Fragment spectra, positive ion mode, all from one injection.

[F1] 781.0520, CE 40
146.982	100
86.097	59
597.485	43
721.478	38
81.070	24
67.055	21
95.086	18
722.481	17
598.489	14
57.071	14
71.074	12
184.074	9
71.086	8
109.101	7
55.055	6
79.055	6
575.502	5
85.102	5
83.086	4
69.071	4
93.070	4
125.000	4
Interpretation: Fragments with one fitting formula: 109.101 C8H13+, 95.086 C7H11+, 86.097 C5H12N+, 81.070 C6H9+, 79.055 C6H7+, 71.086 C5H11+, 67.055 C5H7+, 57.071 C4H9+, 55.055 C4H7+. Formula: undetermined. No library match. The spectrum may be mixed. Retention time: 11.3 min.

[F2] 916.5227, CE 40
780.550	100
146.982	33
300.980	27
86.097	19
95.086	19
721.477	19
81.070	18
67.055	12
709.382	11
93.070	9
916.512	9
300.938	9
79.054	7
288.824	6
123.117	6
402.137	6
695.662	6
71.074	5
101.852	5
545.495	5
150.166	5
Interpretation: Best ion formula, uncertain: C46H78NO17+. A better scan would help confirm this. Retention time: 11.3 min.

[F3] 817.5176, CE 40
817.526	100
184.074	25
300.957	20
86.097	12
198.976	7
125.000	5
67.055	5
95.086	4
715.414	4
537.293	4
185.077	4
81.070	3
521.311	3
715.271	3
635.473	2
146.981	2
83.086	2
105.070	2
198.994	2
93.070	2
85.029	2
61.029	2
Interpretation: Fragments with one fitting formula: 105.070 C8H9+, 95.086 C7H11+, 93.070 C7H9+, 86.097 C5H12N+, 85.029 C4H5O2+, 83.086 C6H11+, 81.070 C6H9+, 67.055 C5H7+, 61.029 C2H5O2+. Formula: undetermined. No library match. Retention time: 11.3 min.

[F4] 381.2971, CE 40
381.297	100	precursor
217.877	9
145.101	8	C11H13+
81.070	7	C6H9+
217.904	7
159.117	7	C12H15+
95.086	7	C7H11+
105.070	5	C8H9+
133.101	5	C10H13+
147.117	4	C11H15+
119.085	4	C9H11+
109.101	4	C8H13+
69.071	4	C5H9+
173.132	4	C13H17+
107.086	4	C8H11+
83.086	3	C6H11+
67.055	3	C5H7+
90.977	3
300.972	3
71.086	3	C5H11+
55.055	3	C4H7+
57.071	3	C4H9+
Interpretation: Best ion formula, uncertain: C21H42NaO4+. The call may need more than this one scan. Estimated probability 0.57. Retention time: 11.3 min.

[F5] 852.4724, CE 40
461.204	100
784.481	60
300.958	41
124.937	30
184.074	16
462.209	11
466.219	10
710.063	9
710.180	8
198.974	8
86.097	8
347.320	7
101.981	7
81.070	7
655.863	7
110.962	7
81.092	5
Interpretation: Fragments with one fitting formula: 86.097 C5H12N+, 81.070 C6H9+. Formula: undetermined. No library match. Retention time: 11.3 min.

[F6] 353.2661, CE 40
353.267	100	precursor
90.977	10
80.948	9
215.201	9	C13H27O2+
81.070	8	C6H9+
339.219	8
219.245	8
95.086	7	C7H11+
279.232	7	C18H31O2+ loss of CH7NaO2
67.055	6	C5H7+
216.924	5
261.220	4	C16H30NaO+ loss of C3H8O3
69.071	4	C5H9+
219.225	4
321.204	4
219.268	3
71.086	3	C5H11+
55.055	3	C4H7+
215.159	3
109.101	3	C8H13+
93.070	3	C7H9+
99.081	3	C6H11O+
Interpretation: Best ion formula, uncertain: C19H38NaO4+. A better scan would help confirm this. Estimated probability 0.76. Retention time: 11.3 min.

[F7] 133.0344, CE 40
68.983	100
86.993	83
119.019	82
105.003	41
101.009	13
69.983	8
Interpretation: Likely magnesium adduct ion: MgC3H9O4+. Estimated probability 0.97. Retention time: 11.3 min.

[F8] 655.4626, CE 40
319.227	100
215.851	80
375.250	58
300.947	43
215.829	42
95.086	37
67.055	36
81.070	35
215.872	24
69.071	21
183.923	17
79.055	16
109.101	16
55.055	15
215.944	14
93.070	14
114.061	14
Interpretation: Fragments with one fitting formula: 109.101 C8H13+, 95.086 C7H11+, 93.070 C7H9+, 81.070 C6H9+, 79.055 C6H7+, 69.071 C5H9+, 67.055 C5H7+, 55.055 C4H7+. Formula: undetermined. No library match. Retention time: 11.3 min.

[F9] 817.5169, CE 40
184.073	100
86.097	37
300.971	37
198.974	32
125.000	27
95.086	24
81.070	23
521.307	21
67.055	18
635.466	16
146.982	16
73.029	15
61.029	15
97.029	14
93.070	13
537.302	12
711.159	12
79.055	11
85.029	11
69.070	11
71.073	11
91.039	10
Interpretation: Fragments with one fitting formula: 97.029 C5H5O2+, 95.086 C7H11+, 93.070 C7H9+, 91.039 C3H7O3+, 86.097 C5H12N+, 85.029 C4H5O2+, 81.070 C6H9+, 79.055 C6H7+, 73.029 C3H5O2+, 69.070 C5H9+, 67.055 C5H7+, 61.029 C2H5O2+. Formula: undetermined. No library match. Retention time: 11.3 min.

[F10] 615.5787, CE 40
615.584	100	precursor
81.070	14	C6H9+
95.086	10	C7H11+
67.055	10	C5H7+
93.070	6	C7H9+
109.102	5	C8H13+
79.055	5	C6H7+
119.086	4	C9H11+
55.055	4	C4H7+
91.055	4	C7H7+
69.070	4	C5H9+
133.101	3	C10H13+
279.231	3	C16H32NaO2+
107.086	3	C8H11+
83.086	3	C6H11+
105.070	3	C8H9+
121.101	3	C9H13+
97.102	3	C7H13+
147.117	2	C11H15+
57.071	2	C4H9+
71.086	2	C5H11+
135.117	2	C10H15+
Interpretation: Tentatively CCCCCCCCCCCCCCCCCC(=O)NCCNC(=O)CCCCCCCCCCCCCCCCC or a related isomer (C38H76N2O2, [M+Na]+). This ion alone may not settle the call. Estimated probability 0.65. The spectrum may be mixed. Retention time: 11.3 min.

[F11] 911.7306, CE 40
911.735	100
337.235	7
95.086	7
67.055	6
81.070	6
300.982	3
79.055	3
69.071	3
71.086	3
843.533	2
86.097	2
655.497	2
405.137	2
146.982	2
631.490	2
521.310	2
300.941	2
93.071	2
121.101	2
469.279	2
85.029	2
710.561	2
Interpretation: Fragments with one fitting formula: 121.101 C9H13+, 95.086 C7H11+, 93.071 C7H9+, 86.097 C5H12N+, 85.029 C4H5O2+, 81.070 C6H9+, 79.055 C6H7+, 71.086 C5H11+, 69.071 C5H9+, 67.055 C5H7+. Often a marker: 86.097 (leucine or isoleucine immonium); isomers are possible. Formula: undetermined. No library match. Retention time: 11.4 min.

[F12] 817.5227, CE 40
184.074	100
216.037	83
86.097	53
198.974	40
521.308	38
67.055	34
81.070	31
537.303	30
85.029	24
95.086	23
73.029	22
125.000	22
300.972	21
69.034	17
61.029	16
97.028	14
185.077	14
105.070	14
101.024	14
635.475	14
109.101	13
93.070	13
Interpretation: Fragments with one fitting formula: 109.101 C8H13+, 105.070 C8H9+, 101.024 C4H5O3+, 95.086 C7H11+, 93.070 C7H9+, 86.097 C5H12N+, 85.029 C4H5O2+, 81.070 C6H9+, 73.029 C3H5O2+, 69.034 C4H5O+, 67.055 C5H7+, 61.029 C2H5O2+. Formula: undetermined. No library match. Retention time: 11.4 min.

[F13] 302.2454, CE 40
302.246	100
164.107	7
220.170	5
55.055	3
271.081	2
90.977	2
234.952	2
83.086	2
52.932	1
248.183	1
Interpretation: Fragments with one fitting formula: 83.086 C6H11+, 55.055 C4H7+. Formula candidates: C18H33NNaO+ 0.11. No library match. Retention time: 11.4 min.

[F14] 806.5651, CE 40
146.982	100	C2H5NaO4P+
806.569	81	precursor
86.097	74	C5H12N+
747.492	58
623.500	58
184.073	30
67.055	28	C5H7+
81.070	24	C6H9+
95.086	22	C7H11+
215.077	17
71.074	13
69.071	11	C5H9+
93.070	10	C7H9+
109.102	8	C8H13+
83.086	7	C6H11+
79.055	7	C6H7+
601.518	7	C37H70NaO4+
624.502	7
121.101	7	C9H13+
748.499	6
107.086	6	C8H11+
125.000	5
Interpretation: C44H82NNaO8P+; most likely C44H82NO8P as [M+Na]+. No structure assigned. Likely class: Glycerophospholipids. Estimated probability 0.82. Retention time: 11.4 min.

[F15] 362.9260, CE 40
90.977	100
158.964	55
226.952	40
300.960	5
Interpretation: Reads as inorganic or metal-containing ion. Estimated probability 0.80. Retention time: 11.4 min.

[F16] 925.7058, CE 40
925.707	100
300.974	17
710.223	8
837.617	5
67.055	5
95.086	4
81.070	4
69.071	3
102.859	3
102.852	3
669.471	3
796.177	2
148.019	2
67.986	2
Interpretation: Fragments with one fitting formula: 95.086 C7H11+, 81.070 C6H9+, 69.071 C5H9+, 67.055 C5H7+. Formula: undetermined. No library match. Retention time: 11.4 min.

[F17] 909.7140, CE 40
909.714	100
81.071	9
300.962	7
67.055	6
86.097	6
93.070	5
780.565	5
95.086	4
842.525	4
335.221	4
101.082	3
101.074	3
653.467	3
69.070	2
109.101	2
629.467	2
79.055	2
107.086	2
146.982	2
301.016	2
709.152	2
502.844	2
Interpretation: Fragments with one fitting formula: 107.086 C8H11+, 101.082 C3H9N4+, 95.086 C7H11+, 93.070 C7H9+, 86.097 C5H12N+, 81.071 C6H9+, 79.055 C6H7+, 69.070 C5H9+, 67.055 C5H7+. Often a marker: 86.097 (leucine or isoleucine immonium); isomers are possible. Formula: undetermined. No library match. Retention time: 11.4 min.

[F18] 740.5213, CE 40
306.279	100	C20H36NO+
599.504	12	C39H67O4+
433.233	9
67.055	7	C5H7+
81.071	7	C6H9+
95.086	6	C7H11+
98.060	5	C5H8NO+
69.071	5	C5H9+
461.205	4
307.284	4
124.938	4
300.951	4
337.273	3
55.055	3
300.987	3
Interpretation: Tentatively LNAPE 18:2/N-18:2, CCCCCC=CCC=CCCCCCCCC(=O)NCCOP(=O)(O)OCC(O)COC(=O)CCCCCCCC=CCC=CCCCCC or a related isomer (C41H74NO8P, [M+H]+). Likely class: Glycerophospholipids. Estimated probability 0.59. Retention time: 11.4 min.
Structure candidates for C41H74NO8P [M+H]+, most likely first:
- 0.59 LNAPE 18:2/N-18:2, CCCCCC=CCC=CCCCCCCCC(=O)NCCOP(=O)(O)OCC(O)COC(=O)CCCCCCCC=CCC=CCCCCC
- 0.41 something else

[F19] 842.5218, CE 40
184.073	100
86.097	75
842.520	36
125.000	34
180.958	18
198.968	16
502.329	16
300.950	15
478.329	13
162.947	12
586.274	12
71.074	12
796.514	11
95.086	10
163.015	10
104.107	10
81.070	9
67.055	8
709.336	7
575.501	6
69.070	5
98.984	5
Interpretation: Fragments with one fitting formula: 104.107 C5H14NO+, 95.086 C7H11+, 86.097 C5H12N+, 81.070 C6H9+, 69.070 C5H9+, 67.055 C5H7+. Formula: undetermined. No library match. Retention time: 11.4 min.

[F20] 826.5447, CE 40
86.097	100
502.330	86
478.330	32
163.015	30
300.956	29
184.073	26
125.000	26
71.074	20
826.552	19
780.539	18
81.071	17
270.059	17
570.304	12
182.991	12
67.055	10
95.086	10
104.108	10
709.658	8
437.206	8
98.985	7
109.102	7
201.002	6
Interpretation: Fragments with one fitting formula: 109.102 C8H13+, 104.108 C5H14NO+, 95.086 C7H11+, 86.097 C5H12N+, 81.071 C6H9+, 67.055 C5H7+. Formula: undetermined. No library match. Retention time: 11.4 min.

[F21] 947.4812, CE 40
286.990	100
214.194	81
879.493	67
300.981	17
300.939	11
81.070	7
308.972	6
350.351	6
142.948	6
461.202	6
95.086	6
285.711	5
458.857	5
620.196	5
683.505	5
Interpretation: Fragments with one fitting formula: 95.086 C7H11+, 81.070 C6H9+. Formula: undetermined. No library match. Retention time: 11.4 min.

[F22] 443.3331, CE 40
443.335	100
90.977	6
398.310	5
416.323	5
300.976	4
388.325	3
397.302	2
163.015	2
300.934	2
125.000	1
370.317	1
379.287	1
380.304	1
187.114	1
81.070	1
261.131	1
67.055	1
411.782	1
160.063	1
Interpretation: Precursor loses HCN to 416.323. Fragments with one fitting formula: 81.070 C6H9+, 67.055 C5H7+. Formula: undetermined. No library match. Retention time: 11.4 min.

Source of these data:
Organism or sample type: Triticum aestivum
Acquired on: Thermo Q Exactive HF-X Orbitrap
Run details: material: grain; strain: Zhoumai 22; method: positive polarity, C18; extract: 80% methanol; chromatography: Reversed phase; Thermo Hypersil GOLD C18 (100 x 2.1mm, 1.9um); cultivar: ZM22
Title: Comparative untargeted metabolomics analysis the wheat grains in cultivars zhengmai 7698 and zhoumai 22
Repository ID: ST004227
